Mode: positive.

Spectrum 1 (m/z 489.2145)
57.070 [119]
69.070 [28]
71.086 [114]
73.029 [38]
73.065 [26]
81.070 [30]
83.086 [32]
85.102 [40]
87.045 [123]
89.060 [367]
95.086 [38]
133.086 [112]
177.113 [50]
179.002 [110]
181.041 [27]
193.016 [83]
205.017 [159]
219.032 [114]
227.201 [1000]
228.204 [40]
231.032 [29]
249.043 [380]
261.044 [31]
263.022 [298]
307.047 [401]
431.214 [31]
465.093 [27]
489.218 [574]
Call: Small ions: 89.060 C4H9O2+, 87.045 C4H7O2+, 71.086 C5H11+, 57.070 C4H9+. Often a marker: 89.060 (polyethylene glycol unit); isomers are possible. Retention time: 6.8 min.

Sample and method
Organism or sample type: Homo sapiens
Mass spectrometer: Q Exactive
Preparation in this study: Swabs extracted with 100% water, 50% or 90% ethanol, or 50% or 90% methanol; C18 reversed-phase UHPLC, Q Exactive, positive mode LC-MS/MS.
Method: C18 RP-UHPLC Q Exactive positive
Extract: 100% water
Material: feces
Swab type: S1
Study: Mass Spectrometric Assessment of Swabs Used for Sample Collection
